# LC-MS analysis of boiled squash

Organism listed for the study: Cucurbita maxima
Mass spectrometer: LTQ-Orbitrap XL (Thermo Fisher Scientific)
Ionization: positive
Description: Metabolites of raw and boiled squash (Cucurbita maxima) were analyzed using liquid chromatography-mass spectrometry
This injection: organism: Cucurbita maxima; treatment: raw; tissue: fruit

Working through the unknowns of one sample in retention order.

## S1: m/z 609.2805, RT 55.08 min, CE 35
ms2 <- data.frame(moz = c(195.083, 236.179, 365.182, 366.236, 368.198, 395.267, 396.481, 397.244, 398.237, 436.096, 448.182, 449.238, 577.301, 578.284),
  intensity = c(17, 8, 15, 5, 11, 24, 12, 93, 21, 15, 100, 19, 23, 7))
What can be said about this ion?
Ion formula probably C33H41N2O9+. This scan alone may not settle the call.

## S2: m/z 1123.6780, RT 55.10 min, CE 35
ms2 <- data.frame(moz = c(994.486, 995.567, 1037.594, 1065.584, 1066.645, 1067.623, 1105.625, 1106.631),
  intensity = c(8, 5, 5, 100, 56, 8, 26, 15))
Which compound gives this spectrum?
Ion formula probably C60H92N8NaO11+. This scan alone may not settle the call. Much of the strong signal is not assigned to this ion.

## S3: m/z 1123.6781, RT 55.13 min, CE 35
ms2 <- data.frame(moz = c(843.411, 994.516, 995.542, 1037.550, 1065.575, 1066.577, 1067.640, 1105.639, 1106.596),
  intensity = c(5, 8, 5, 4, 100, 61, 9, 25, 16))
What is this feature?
Ion formula probably C60H92N8NaO11+. This scan alone may not settle the call. Much of the strong signal is not assigned to this ion.

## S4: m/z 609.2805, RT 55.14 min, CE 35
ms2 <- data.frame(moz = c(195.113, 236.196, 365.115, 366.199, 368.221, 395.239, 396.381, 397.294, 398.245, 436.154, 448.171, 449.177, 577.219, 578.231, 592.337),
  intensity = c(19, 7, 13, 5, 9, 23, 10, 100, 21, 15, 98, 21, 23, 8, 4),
  annotation = c("C10H15N2O2+", NA, "C20H17N2O5+", NA, "C23H30NO3+", NA, NA, NA, NA, NA, NA, NA, NA, NA, NA))
Which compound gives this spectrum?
Ion formula probably C33H41N2O9+. This scan alone may not settle the call.

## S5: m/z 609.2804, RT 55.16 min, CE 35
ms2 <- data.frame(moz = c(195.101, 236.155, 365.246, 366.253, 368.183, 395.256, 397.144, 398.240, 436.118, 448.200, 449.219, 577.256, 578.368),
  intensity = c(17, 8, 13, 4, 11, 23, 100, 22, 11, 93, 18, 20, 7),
  annotation = c("C11H15O3+", NA, NA, NA, NA, NA, NA, NA, NA, NA, NA, "C32H37N2O8+", NA))
Best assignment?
Ion formula probably C33H41N2O9+. This scan alone may not settle the call.

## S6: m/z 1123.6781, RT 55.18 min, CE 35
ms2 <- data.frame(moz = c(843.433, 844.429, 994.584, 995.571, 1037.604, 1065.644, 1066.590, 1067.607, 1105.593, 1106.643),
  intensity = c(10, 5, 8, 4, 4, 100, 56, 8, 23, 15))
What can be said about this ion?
Ion formula probably C60H92N8NaO11+. This scan alone may not settle the call.

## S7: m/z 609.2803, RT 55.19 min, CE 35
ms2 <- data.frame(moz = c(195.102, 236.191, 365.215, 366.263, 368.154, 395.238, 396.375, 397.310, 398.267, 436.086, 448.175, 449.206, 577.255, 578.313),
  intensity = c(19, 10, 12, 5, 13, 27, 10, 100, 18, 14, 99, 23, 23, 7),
  annotation = c("C11H15O3+", NA, "C17H33O8+", NA, NA, NA, NA, NA, "C25H36NO3+", NA, "C26H26NO6+", "C26H29N2O5+", "C32H37N2O8+", NA))
Identity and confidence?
Ion formula C33H41N2O9+; adduct and structure open. This scan alone may not settle the call.

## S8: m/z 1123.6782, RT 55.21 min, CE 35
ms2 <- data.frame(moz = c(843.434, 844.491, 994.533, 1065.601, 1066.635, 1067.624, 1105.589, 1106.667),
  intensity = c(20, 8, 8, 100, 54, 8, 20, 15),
  annotation = c(NA, NA, "C52H73N7NaO11+", "C56H82N8NaO11+", NA, NA, NA, NA))
Identity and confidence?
Tentatively Aureobasidin A, CCC(C)C1NC(=O)C2CCCN2C(=O)C(Cc2ccccc2)N(C)C(=O)C(Cc2ccccc2)NC(=O)C(C(C)C)N(C)C(=O)C(C(C)CC)OC(=O)C(C(C)(C)O)N(C)C(=O)C(CC(C)C)NC(=O)C(C(C)C)N(C)C1=O or a related isomer (C60H92N8O11, [M+Na]+). This scan alone may not settle the call.
Chance of each structure for C60H92N8O11 [M+Na]+: Aureobasidin A, CCC(C)C1NC(=O)C2CCCN2C(=O)C(Cc2ccccc2)N(C)C(=O)C(Cc2ccccc2)NC(=O)C(C(C)C)N(C)C(=O)C(C(C)CC)OC(=O)C(C(C)(C)O)N(C)C(=O)C(CC(C)C)NC(=O)C(C(C)C)N(C)C1=O: 68% | something else: 32%

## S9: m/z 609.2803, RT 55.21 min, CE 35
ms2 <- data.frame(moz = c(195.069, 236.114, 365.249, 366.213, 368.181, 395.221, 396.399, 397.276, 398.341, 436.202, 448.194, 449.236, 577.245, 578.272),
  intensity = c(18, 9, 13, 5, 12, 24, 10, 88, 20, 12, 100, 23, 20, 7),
  annotation = c(NA, "C9H18NO6+", "C25H33O2+", "C16H32NO8+", NA, NA, NA, NA, NA, NA, NA, NA, NA, NA))
What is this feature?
[M+H]+ of C33H40N2O9; best candidate, uncertain: Reserpine, COC(=O)C1C2CC3c4[nH]c5cc(OC)ccc5c4CCN3CC2CC(OC(=O)c2cc(OC)c(OC)c(OC)c2)C1OC.
Chance of each structure for C33H40N2O9 [M+H]+: Reserpine, COC(=O)C1C2CC3c4[nH]c5cc(OC)ccc5c4CCN3CC2CC(OC(=O)c2cc(OC)c(OC)c(OC)c2)C1OC: 62% | Methoserpidine, COC(=O)C1C2CC3c4[nH]c5ccc(OC)cc5c4CCN3CC2CC(OC(=O)c2cc(OC)c(OC)c(OC)c2)C1OC: 15% | something else: 23%

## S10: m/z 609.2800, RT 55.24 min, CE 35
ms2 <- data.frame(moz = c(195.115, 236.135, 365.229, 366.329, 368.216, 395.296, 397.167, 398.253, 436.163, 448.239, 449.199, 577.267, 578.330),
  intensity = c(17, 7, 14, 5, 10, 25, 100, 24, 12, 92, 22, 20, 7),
  annotation = c("C15H15+", NA, NA, NA, NA, NA, "C23H25O6+", NA, NA, NA, NA, NA, NA))
Best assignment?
[M+H]+ of C33H40N2O9; best candidate, uncertain: Reserpine, COC(=O)C1C2CC3c4[nH]c5cc(OC)ccc5c4CCN3CC2CC(OC(=O)c2cc(OC)c(OC)c(OC)c2)C1OC. This scan alone may not settle the call.
Chance of each structure for C33H40N2O9 [M+H]+: Reserpine, COC(=O)C1C2CC3c4[nH]c5cc(OC)ccc5c4CCN3CC2CC(OC(=O)c2cc(OC)c(OC)c(OC)c2)C1OC: 55% | Methoserpidine, COC(=O)C1C2CC3c4[nH]c5ccc(OC)cc5c4CCN3CC2CC(OC(=O)c2cc(OC)c(OC)c(OC)c2)C1OC: 9% | something else: 36%

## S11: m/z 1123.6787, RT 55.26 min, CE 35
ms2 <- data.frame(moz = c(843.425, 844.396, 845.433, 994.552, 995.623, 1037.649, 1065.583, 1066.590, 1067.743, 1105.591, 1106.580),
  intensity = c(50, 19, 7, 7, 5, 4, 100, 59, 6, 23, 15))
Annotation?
Ion formula probably C60H92N8NaO11+. This scan alone may not settle the call. Much of the strong signal is not assigned to this ion.

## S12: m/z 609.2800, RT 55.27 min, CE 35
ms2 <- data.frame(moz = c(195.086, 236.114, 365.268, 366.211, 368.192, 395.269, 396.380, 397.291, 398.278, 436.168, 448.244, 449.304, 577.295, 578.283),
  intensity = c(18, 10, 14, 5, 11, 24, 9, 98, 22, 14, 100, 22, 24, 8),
  annotation = c("C7H15O6+", "C9H18NO6+", NA, "C16H32NO8+", "C15H30NO9+", "C25H35N2O2+", NA, "C30H37+", NA, NA, NA, "C30H41O3+", NA, NA))
Best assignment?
[M+H]+ of C33H40N2O9; best candidate, uncertain: Reserpine, COC(=O)C1C2CC3c4[nH]c5cc(OC)ccc5c4CCN3CC2CC(OC(=O)c2cc(OC)c(OC)c(OC)c2)C1OC. This scan alone may not settle the call.
Chance of each structure for C33H40N2O9 [M+H]+: Reserpine, COC(=O)C1C2CC3c4[nH]c5cc(OC)ccc5c4CCN3CC2CC(OC(=O)c2cc(OC)c(OC)c(OC)c2)C1OC: 57% | Methoserpidine, COC(=O)C1C2CC3c4[nH]c5ccc(OC)cc5c4CCN3CC2CC(OC(=O)c2cc(OC)c(OC)c(OC)c2)C1OC: 10% | something else: 33%

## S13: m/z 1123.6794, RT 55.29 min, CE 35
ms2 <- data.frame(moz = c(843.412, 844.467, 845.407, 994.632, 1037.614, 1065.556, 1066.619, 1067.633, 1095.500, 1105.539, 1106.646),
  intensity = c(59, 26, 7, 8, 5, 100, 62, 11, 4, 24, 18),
  annotation = c(NA, NA, NA, "C55H85N7NaO8+", NA, NA, "C57H85N7NaO11+", NA, NA, NA, "C60H89N7NaO11+"))
Annotation?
Ion formula probably C60H92N8NaO11+. This scan alone may not settle the call.

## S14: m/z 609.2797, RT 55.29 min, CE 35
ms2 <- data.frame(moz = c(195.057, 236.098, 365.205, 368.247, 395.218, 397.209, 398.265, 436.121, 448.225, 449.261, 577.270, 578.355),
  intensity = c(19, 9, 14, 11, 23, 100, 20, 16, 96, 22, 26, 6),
  annotation = c("C12H7N2O+", NA, "C19H29N2O5+", NA, "C20H31N2O6+", NA, NA, NA, NA, NA, NA, NA))
Annotation?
[M+H]+ of C33H40N2O9; best candidate, uncertain: Reserpine, COC(=O)C1C2CC3c4[nH]c5cc(OC)ccc5c4CCN3CC2CC(OC(=O)c2cc(OC)c(OC)c(OC)c2)C1OC.
Chance of each structure for C33H40N2O9 [M+H]+: Reserpine, COC(=O)C1C2CC3c4[nH]c5cc(OC)ccc5c4CCN3CC2CC(OC(=O)c2cc(OC)c(OC)c(OC)c2)C1OC: 56% | Methoserpidine, COC(=O)C1C2CC3c4[nH]c5ccc(OC)cc5c4CCN3CC2CC(OC(=O)c2cc(OC)c(OC)c(OC)c2)C1OC: 18% | something else: 26%

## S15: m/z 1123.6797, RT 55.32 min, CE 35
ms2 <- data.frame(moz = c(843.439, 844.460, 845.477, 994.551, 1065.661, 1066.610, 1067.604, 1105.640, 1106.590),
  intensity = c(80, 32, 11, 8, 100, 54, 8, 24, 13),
  annotation = c(NA, NA, NA, "C54H77N5NaO11+", "C59H90N6NaO10+", NA, NA, NA, NA))
Best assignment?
Tentatively Aureobasidin A, CCC(C)C1NC(=O)C2CCCN2C(=O)C(Cc2ccccc2)N(C)C(=O)C(Cc2ccccc2)NC(=O)C(C(C)C)N(C)C(=O)C(C(C)CC)OC(=O)C(C(C)(C)O)N(C)C(=O)C(CC(C)C)NC(=O)C(C(C)C)N(C)C1=O or a related isomer (C60H92N8O11, [M+Na]+). This scan alone may not settle the call.
Chance of each structure for C60H92N8O11 [M+Na]+: Aureobasidin A, CCC(C)C1NC(=O)C2CCCN2C(=O)C(Cc2ccccc2)N(C)C(=O)C(Cc2ccccc2)NC(=O)C(C(C)C)N(C)C(=O)C(C(C)CC)OC(=O)C(C(C)(C)O)N(C)C(=O)C(CC(C)C)NC(=O)C(C(C)C)N(C)C1=O: 68% | something else: 32%

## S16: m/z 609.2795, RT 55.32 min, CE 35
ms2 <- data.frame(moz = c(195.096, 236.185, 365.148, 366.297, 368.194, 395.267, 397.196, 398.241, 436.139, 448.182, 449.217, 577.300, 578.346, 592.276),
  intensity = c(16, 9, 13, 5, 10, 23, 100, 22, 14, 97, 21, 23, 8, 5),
  annotation = c("C6H15N2O5+", "C11H26NO4+", "C21H21N2O4+", NA, NA, "C25H35N2O2+", NA, NA, "C24H22NO7+", NA, "C24H33O8+", NA, NA, NA))
Identity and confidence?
[M+H]+ of C33H40N2O9; best candidate, uncertain: Reserpine, COC(=O)C1C2CC3c4[nH]c5cc(OC)ccc5c4CCN3CC2CC(OC(=O)c2cc(OC)c(OC)c(OC)c2)C1OC. This scan alone may not settle the call.
Chance of each structure for C33H40N2O9 [M+H]+: Reserpine, COC(=O)C1C2CC3c4[nH]c5cc(OC)ccc5c4CCN3CC2CC(OC(=O)c2cc(OC)c(OC)c(OC)c2)C1OC: 52% | Methoserpidine, COC(=O)C1C2CC3c4[nH]c5ccc(OC)cc5c4CCN3CC2CC(OC(=O)c2cc(OC)c(OC)c(OC)c2)C1OC: 13% | something else: 35%

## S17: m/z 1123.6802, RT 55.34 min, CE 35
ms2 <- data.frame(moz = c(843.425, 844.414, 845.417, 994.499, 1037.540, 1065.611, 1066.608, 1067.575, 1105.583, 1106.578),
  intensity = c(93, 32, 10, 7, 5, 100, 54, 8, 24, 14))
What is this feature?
Tentatively Aureobasidin A, CCC(C)C1NC(=O)C2CCCN2C(=O)C(Cc2ccccc2)N(C)C(=O)C(Cc2ccccc2)NC(=O)C(C(C)C)N(C)C(=O)C(C(C)CC)OC(=O)C(C(C)(C)O)N(C)C(=O)C(CC(C)C)NC(=O)C(C(C)C)N(C)C1=O or a related isomer (C60H92N8O11, [M+Na]+). This scan alone may not settle the call.
Chance of each structure for C60H92N8O11 [M+Na]+: Aureobasidin A, CCC(C)C1NC(=O)C2CCCN2C(=O)C(Cc2ccccc2)N(C)C(=O)C(Cc2ccccc2)NC(=O)C(C(C)C)N(C)C(=O)C(C(C)CC)OC(=O)C(C(C)(C)O)N(C)C(=O)C(CC(C)C)NC(=O)C(C(C)C)N(C)C1=O: 68% | something else: 32%

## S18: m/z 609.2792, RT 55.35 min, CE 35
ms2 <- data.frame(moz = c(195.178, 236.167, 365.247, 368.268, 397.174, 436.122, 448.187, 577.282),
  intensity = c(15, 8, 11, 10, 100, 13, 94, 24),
  annotation = c(NA, NA, NA, NA, "C22H25N2O5+", NA, NA, NA))
Best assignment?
[M+H]+ of C33H40N2O9; best candidate, uncertain: Reserpine, COC(=O)C1C2CC3c4[nH]c5cc(OC)ccc5c4CCN3CC2CC(OC(=O)c2cc(OC)c(OC)c(OC)c2)C1OC. This scan alone may not settle the call.
Chance of each structure for C33H40N2O9 [M+H]+: Reserpine, COC(=O)C1C2CC3c4[nH]c5cc(OC)ccc5c4CCN3CC2CC(OC(=O)c2cc(OC)c(OC)c(OC)c2)C1OC: 52% | Methoserpidine, COC(=O)C1C2CC3c4[nH]c5ccc(OC)cc5c4CCN3CC2CC(OC(=O)c2cc(OC)c(OC)c(OC)c2)C1OC: 13% | something else: 35%

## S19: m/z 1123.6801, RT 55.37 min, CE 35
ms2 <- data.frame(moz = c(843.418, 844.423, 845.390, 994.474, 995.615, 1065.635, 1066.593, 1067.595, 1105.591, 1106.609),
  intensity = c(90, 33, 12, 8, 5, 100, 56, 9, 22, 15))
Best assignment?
Likely Aureobasidin A, CCC(C)C1NC(=O)C2CCCN2C(=O)C(Cc2ccccc2)N(C)C(=O)C(Cc2ccccc2)NC(=O)C(C(C)C)N(C)C(=O)C(C(C)CC)OC(=O)C(C(C)(C)O)N(C)C(=O)C(CC(C)C)NC(=O)C(C(C)C)N(C)C1=O or a close isomer (C60H92N8O11, [M+Na]+).
Chance of each structure for C60H92N8O11 [M+Na]+: Aureobasidin A, CCC(C)C1NC(=O)C2CCCN2C(=O)C(Cc2ccccc2)N(C)C(=O)C(Cc2ccccc2)NC(=O)C(C(C)C)N(C)C(=O)C(C(C)CC)OC(=O)C(C(C)(C)O)N(C)C(=O)C(CC(C)C)NC(=O)C(C(C)C)N(C)C1=O: 73% | something else: 27%

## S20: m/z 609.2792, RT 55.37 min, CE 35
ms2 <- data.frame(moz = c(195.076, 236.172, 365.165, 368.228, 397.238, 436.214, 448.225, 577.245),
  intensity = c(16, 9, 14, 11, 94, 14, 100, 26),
  annotation = c("C9H11N2O3+", NA, NA, NA, "C25H33O4+", "C26H30NO5+", "C31H30NO2+", NA))
Which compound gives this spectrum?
Likely Reserpine, COC(=O)C1C2CC3c4[nH]c5cc(OC)ccc5c4CCN3CC2CC(OC(=O)c2cc(OC)c(OC)c(OC)c2)C1OC or a close isomer (C33H40N2O9, [M+H]+). This scan alone may not settle the call.
Chance of each structure for C33H40N2O9 [M+H]+: Reserpine, COC(=O)C1C2CC3c4[nH]c5cc(OC)ccc5c4CCN3CC2CC(OC(=O)c2cc(OC)c(OC)c(OC)c2)C1OC: 40% | Methoserpidine, COC(=O)C1C2CC3c4[nH]c5ccc(OC)cc5c4CCN3CC2CC(OC(=O)c2cc(OC)c(OC)c(OC)c2)C1OC: 12% | something else: 48%

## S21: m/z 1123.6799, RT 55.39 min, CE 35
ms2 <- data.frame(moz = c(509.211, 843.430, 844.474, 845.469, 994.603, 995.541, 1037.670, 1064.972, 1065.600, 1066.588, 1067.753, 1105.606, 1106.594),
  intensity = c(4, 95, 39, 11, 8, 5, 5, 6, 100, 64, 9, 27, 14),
  annotation = c(NA, NA, NA, NA, NA, "C53H76N6NaO11+", NA, NA, "C56H82N8NaO11+", NA, NA, NA, NA))
Which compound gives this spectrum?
Tentatively Aureobasidin A, CCC(C)C1NC(=O)C2CCCN2C(=O)C(Cc2ccccc2)N(C)C(=O)C(Cc2ccccc2)NC(=O)C(C(C)C)N(C)C(=O)C(C(C)CC)OC(=O)C(C(C)(C)O)N(C)C(=O)C(CC(C)C)NC(=O)C(C(C)C)N(C)C1=O or a related isomer (C60H92N8O11, [M+Na]+). This scan alone may not settle the call.
Chance of each structure for C60H92N8O11 [M+Na]+: Aureobasidin A, CCC(C)C1NC(=O)C2CCCN2C(=O)C(Cc2ccccc2)N(C)C(=O)C(Cc2ccccc2)NC(=O)C(C(C)C)N(C)C(=O)C(C(C)CC)OC(=O)C(C(C)(C)O)N(C)C(=O)C(CC(C)C)NC(=O)C(C(C)C)N(C)C1=O: 68% | something else: 32%

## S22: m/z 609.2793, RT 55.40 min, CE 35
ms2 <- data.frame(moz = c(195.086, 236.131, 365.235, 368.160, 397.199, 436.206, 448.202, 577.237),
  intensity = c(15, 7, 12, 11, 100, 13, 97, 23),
  annotation = c("C7H15O6+", NA, NA, NA, NA, NA, NA, NA))
Best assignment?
[M+H]+ of C33H40N2O9; best candidate, uncertain: Reserpine, COC(=O)C1C2CC3c4[nH]c5cc(OC)ccc5c4CCN3CC2CC(OC(=O)c2cc(OC)c(OC)c(OC)c2)C1OC.
Chance of each structure for C33H40N2O9 [M+H]+: Reserpine, COC(=O)C1C2CC3c4[nH]c5cc(OC)ccc5c4CCN3CC2CC(OC(=O)c2cc(OC)c(OC)c(OC)c2)C1OC: 62% | something else: 38%
